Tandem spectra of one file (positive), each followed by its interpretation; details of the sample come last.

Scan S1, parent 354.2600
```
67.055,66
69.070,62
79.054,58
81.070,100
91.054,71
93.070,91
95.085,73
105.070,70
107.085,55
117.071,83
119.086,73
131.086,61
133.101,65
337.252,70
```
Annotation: Small ions: 133.101 C10H13+, 131.086 C10H11+, 119.086 C9H11+, 107.085 C8H11+, 105.070 C8H9+, 95.085 C7H11+, 93.070 C7H9+, 91.054 C7H7+, 81.070 C6H9+, 79.054 C6H7+, 69.070 C5H9+, 67.055 C5H7+. Commonly read as 91.054 (benzyl or tropylium), though other structures fit. Formula: undetermined. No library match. It comes off at 5.1 min.

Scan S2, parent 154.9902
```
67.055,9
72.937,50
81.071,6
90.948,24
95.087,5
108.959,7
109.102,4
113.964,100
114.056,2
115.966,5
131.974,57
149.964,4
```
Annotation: Reads as inorganic or metal-containing ion. It comes off at 5.1 min.

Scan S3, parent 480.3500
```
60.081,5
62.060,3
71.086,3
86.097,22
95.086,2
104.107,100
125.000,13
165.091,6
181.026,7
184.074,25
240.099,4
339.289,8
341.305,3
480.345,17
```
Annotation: Small ions: 104.107 C5H14NO+, 86.097 C5H12N+, 60.081 C3H10N+. Commonly read as 104.107 (choline), though other structures fit. Formula: undetermined. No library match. It comes off at 5.3 min.

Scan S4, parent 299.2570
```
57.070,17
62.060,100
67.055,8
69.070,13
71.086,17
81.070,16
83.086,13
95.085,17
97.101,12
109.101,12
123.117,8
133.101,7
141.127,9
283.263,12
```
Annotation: Ion formula C18H35O3+; adduct and structure open. It comes off at 5.6 min.
Peak formulas, by exact mass: 57.070 C4H9+ | 67.055 C5H7+ | 69.070 C5H9+ | 71.086 C5H11+ | 81.070 C6H9+ | 83.086 C6H11+ | 95.085 C7H11+ | 97.101 C7H13+ | 109.101 C8H13+ | 123.117 C9H15+ | 133.101 C10H13+ | 141.127 C9H17O+
Ranked candidates for C18H34O3 [M+H]+: 10-Oxooctadecanoic acid, CCCCCCCCC(=O)CCCCCCCCC(=O)O: 0.12 | FA 18:1+1O, CCCCCCCCC1OC1CCCCCCCC(=O)O: 0.07 | other: 0.81

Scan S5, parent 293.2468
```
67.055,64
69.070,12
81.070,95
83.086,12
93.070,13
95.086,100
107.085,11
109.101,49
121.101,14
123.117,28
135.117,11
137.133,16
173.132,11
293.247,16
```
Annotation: A weak lead: FA 18:3 methyl ester, C19H32O2, [M+H]+. It comes off at 5.5 min.
Peak formulas, by exact mass: 67.055 C5H7+ | 69.070 C5H9+ | 81.070 C6H9+ | 83.086 C6H11+ | 93.070 C7H9+ | 95.086 C7H11+ | 107.085 C8H11+ | 109.101 C8H13+ | 121.101 C9H13+ | 123.117 C9H15+ | 135.117 C10H15+ | 137.133 C10H17+ | 293.247 C19H33O2+ (precursor)

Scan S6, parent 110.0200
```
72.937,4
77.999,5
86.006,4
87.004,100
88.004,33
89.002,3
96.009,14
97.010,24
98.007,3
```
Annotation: Probably not a sample metabolite as such: magnesium adduct ion, MgC2H4N3O+. A better scan would help confirm this. It comes off at 5.2 min.

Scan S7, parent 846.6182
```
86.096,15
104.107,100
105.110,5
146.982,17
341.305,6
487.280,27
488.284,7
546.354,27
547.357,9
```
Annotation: Small ions: 104.107 C5H14NO+, 86.096 C5H12N+. Commonly read as 104.107 (choline), though other structures fit. Formula: undetermined. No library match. It comes off at 5.5 min.

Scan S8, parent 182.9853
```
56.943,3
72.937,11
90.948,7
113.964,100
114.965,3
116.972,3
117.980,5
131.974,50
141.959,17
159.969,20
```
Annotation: Reads as inorganic or metal-containing ion. It comes off at 5.5 min.

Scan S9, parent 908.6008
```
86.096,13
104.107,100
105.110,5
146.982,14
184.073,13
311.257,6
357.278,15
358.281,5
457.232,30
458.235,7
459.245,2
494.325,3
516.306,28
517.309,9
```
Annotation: Small ions: 104.107 C5H14NO+, 86.096 C5H12N+. Commonly read as 104.107 (choline), though other structures fit. Formula: undetermined. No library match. It comes off at 5.0 min.

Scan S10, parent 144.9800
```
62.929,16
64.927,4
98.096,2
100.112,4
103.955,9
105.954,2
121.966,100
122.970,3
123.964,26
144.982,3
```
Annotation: Reads as inorganic or metal-containing ion. It comes off at 4.9 min.

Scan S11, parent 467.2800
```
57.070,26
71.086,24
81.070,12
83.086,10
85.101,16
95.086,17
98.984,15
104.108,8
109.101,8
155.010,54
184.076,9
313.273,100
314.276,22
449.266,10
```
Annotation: Best ion formula, uncertain: C22H44O8P+. It comes off at 5.4 min.
Peak formulas, by exact mass: 57.070 C4H9+ | 71.086 C5H11+ | 81.070 C6H9+ | 83.086 C6H11+ | 85.101 C6H13+ | 95.086 C7H11+ | 98.984 H4O4P+ | 109.101 C8H13+ | 155.010 C3H8O5P+ | 313.273 C19H37O3+ | 449.266 C22H42O7P+ (H2O lost)

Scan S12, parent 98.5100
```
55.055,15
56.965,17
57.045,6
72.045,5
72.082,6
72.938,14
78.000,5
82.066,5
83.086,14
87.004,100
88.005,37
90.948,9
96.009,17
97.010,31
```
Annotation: Formula: undetermined. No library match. It comes off at 5.1 min.

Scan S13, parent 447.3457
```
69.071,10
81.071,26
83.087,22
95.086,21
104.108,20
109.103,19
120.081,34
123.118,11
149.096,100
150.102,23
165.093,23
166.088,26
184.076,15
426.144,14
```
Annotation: Small ions: 123.118 C9H15+, 120.081 C8H10N+, 95.086 C7H11+, 83.087 C6H11+, 81.071 C6H9+, 69.071 C5H9+. Commonly read as 120.081 (phenylalanine immonium), though other structures fit. Formula: undetermined. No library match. It comes off at 5.3 min.

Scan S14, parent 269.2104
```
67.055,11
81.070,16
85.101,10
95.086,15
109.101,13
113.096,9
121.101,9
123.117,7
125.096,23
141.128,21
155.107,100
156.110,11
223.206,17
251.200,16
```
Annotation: A weak lead: FA 16:2;O, C16H28O3, [M+H]+. It comes off at 5.2 min.
Peak formulas, by exact mass: 67.055 C5H7+ | 81.070 C6H9+ | 85.101 C6H13+ | 95.086 C7H11+ | 109.101 C8H13+ | 113.096 C7H13O+ | 121.101 C9H13+ | 123.117 C9H15+ | 125.096 C8H13O+ | 141.128 C9H17O+ | 155.107 C9H15O2+ | 223.206 C15H27O+ (CH2O2 lost) | 251.200 C16H27O2+ (H2O lost)

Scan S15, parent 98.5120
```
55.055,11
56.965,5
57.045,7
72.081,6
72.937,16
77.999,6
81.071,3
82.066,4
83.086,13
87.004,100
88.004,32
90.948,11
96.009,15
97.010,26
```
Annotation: Formula: undetermined. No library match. It comes off at 5.2 min.

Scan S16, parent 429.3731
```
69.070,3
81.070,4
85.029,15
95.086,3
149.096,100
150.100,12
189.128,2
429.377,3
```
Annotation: Likely formula C29H48O2 ([M+H]+, ion C29H49O2+). Likely class: Prenol lipids. It comes off at 5.4 min.
Peak formulas, by exact mass: 85.029 C4H5O2+ | 149.096 C10H13O+ | 429.377 C29H49O2+ (precursor)
Ranked candidates for C29H48O2 [M+H]+: CC(=CCCC(C)CCCC1(C)CCc2c(C)c(O)c(C)c(C)c2O1)CCCC(C)C: 0.10 | Cc1cc(C)c2c(c1C)OC(C)(CCCC(C)CCCC(C)CCCC1(C)CO1)CC2 (in silico): 0.03 | other: 0.87

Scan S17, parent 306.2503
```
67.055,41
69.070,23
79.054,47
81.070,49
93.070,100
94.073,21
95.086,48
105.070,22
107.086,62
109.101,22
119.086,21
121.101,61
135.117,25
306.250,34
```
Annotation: Small ions: 109.101 C8H13+, 105.070 C8H9+, 95.086 C7H11+, 93.070 C7H9+, 81.070 C6H9+, 79.054 C6H7+, 69.070 C5H9+, 67.055 C5H7+. Formula: undetermined. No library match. It comes off at 5.4 min.

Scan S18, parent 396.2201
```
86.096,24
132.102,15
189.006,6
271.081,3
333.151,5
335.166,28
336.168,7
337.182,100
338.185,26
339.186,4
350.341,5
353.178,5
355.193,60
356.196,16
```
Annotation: Ranked ion formulas (unconfirmed): C21H34NO4S+, score 0.74. If right, neutral C21H33NO4S, [M+H]+. Assuming C21H34NO4S+: fragments: 355.193 C19H31O4S+, 353.178 C19H29O4S+, 337.182 C19H29O3S+, 335.166 C19H27O3S+, 333.151 C19H25O3S+, 132.102 C6H14NO2+, 86.096 C5H12N+. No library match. It comes off at 5.5 min.

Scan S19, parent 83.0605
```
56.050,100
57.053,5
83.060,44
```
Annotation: Likely formula C4H6N2 ([M+H]+, ion C4H7N2+). It comes off at 5.5 min.
Peak formulas, by exact mass: 56.050 C3H6N+ (HCN lost) | 83.060 C4H7N2+ (precursor)
Ranked candidates for C4H6N2 [M+H]+: Fomepizole, Cc1cn[nH]c1: 0.15 | 4-methylimidazole, Cc1cnc[nH]1: 0.08 | 1-Methylimidazole, Cn1ccnc1: 0.08 | 2-Methylimidazole, Cc1ncc[nH]1: 0.04 | other: 0.65

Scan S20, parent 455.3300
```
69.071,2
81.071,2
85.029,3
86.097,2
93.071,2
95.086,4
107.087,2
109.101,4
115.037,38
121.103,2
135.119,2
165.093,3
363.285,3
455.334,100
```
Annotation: Small ions: 109.101 C8H13+, 95.086 C7H11+, 93.071 C7H9+, 85.029 C4H5O2+. Formula: undetermined. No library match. It comes off at 5.5 min.

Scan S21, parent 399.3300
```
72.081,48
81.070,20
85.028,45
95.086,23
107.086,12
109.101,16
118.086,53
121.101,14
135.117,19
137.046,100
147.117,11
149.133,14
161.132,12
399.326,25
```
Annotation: Small ions: 161.132 C12H17+, 149.133 C11H17+, 147.117 C11H15+, 135.117 C10H15+, 121.101 C9H13+, 118.086 C5H12NO2+, 109.101 C8H13+, 107.086 C8H11+, 95.086 C7H11+, 85.028 C4H5O2+, 81.070 C6H9+, 72.081 C4H10N+. Formula: undetermined. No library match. It comes off at 5.4 min.

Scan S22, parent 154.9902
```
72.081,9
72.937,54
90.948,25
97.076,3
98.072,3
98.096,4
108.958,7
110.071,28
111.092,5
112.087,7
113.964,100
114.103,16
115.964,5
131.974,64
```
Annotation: Probably not a sample metabolite as such: iron adduct ion, FeC4H7N2O+. It comes off at 5.6 min.

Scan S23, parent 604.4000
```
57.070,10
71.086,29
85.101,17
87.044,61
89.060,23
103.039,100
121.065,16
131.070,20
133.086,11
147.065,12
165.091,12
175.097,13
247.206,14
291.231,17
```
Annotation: [M+NH4]+ of C31H54O10; a weak lead is CCCCCCCCCc1ccc(OCCOCCOCCOCCOCCOCCOCCOCC(=O)O)cc1 or something close to it. Likely class: Phenol ethers. It comes off at 5.4 min.
Peak formulas, by exact mass: 57.070 C4H9+ | 71.086 C5H11+ | 85.101 C6H13+ | 87.044 C4H7O2+ | 89.060 C4H9O2+ | 103.039 C4H7O3+ | 121.065 C8H9O+ | 131.070 C6H11O3+ | 133.086 C6H13O3+ | 147.065 C6H11O4+ | 165.091 C10H13O2+ | 175.097 C8H15O4+ | 247.206 C17H27O+ | 291.231 C19H31O2+
Ranked candidates for C31H54O10 [M+NH4]+: CCCCCCCCCc1ccc(OCCOCCOCCOCCOCCOCCOCCOCC(=O)O)cc1: 0.39 | CCC(C)CCC(CC)c1ccc(OCCOCCOCCOCCOCCOCCOCCOCC(=O)O)cc1: 0.05 | CCCCCCC(C)(C)c1ccc(OCCOCCOCCOCCOCCOCCOCCOCC(=O)O)cc1 (in silico): 0.03 | other: 0.53

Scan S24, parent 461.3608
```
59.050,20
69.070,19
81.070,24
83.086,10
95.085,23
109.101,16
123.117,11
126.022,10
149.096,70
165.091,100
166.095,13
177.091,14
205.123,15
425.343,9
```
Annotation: Likely formula C29H48O4 ([M+H]+, ion C29H49O4+). Likely class: Prenol lipids. It comes off at 5.3 min.
Peak formulas, by exact mass: 59.050 C3H7O+ | 69.070 C5H9+ | 81.070 C6H9+ | 83.086 C6H11+ | 95.085 C7H11+ | 109.101 C8H13+ | 123.117 C9H15+ | 149.096 C10H13O+ | 165.091 C10H13O2+ | 177.091 C11H13O2+ | 205.123 C13H17O2+ | 425.343 C29H45O2+ (2 H2O lost)
Ranked candidates for C29H48O4 [M+H]+: 13'-carboxy-alpha-tocopherol, Cc1c(C)c2c(c(C)c1O)CCC(C)(CCCC(C)CCCC(C)CCCC(C)C(=O)O)O2: 0.25 | CC(=CCCC(C)(O)CCc1c(C)c(O)c(C)c(C)c1O)CCC=C(C)CCCC(C)(C)O: 0.04 | other: 0.71

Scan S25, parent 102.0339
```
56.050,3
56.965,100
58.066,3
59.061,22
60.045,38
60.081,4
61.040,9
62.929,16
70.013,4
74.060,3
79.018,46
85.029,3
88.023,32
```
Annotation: Formula: undetermined. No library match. It comes off at 5.1 min.

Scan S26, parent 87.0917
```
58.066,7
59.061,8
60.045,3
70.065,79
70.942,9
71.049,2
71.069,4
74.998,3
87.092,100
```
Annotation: Tentatively Piperazine, C1CNCCN1 (C4H10N2, [M+H]+). It comes off at 5.6 min.
Peak formulas, by exact mass: 58.066 C3H8N+ (CH3N lost) | 59.061 C2H7N2+ (C2H4 lost) | 70.065 C4H8N+ (NH3 lost) | 87.092 C4H11N2+ (precursor)
Ranked candidates for C4H10N2 [M+H]+: Piperazine, C1CNCCN1: 0.70 | pyrrolidin-3-amine, NC1CCNC1: 0.04 | other: 0.26

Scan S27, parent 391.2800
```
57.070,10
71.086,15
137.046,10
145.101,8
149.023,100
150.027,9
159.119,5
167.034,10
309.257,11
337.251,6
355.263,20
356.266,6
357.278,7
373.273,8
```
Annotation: Small ions: 145.101 C11H13+, 71.086 C5H11+, 57.070 C4H9+. Formula: undetermined. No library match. It comes off at 5.0 min.

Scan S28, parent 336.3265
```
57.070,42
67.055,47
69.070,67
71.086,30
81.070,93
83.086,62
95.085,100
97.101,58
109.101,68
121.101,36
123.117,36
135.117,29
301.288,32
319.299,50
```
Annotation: A weak lead: FA 22:2 amide, C22H41NO, [M+H]+. It comes off at 5.6 min.
Peak formulas, by exact mass: 57.070 C4H9+ | 67.055 C5H7+ | 69.070 C5H9+ | 71.086 C5H11+ | 81.070 C6H9+ | 83.086 C6H11+ | 95.085 C7H11+ | 97.101 C7H13+ | 109.101 C8H13+ | 121.101 C9H13+ | 123.117 C9H15+ | 135.117 C10H15+ | 301.288 C22H37+ (H2O + NH3 lost) | 319.299 C22H39O+ (NH3 lost)

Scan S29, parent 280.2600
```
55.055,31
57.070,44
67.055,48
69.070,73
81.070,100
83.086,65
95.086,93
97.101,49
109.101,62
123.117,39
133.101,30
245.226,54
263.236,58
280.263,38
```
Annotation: Small ions: 69.070 C5H9+, 67.055 C5H7+, 57.070 C4H9+, 55.055 C4H7+. Formula: undetermined. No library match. It comes off at 5.6 min.

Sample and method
Sample origin: Mus musculus
MS platform: Q Exactive
Medium: high-fat diet
Health: healthy
Material: feces
Treatment: air (control)
Genotype: Ldlr knockout
Time: age 12.5 weeks
Method: RPLC positive mode Q Exactive
Project: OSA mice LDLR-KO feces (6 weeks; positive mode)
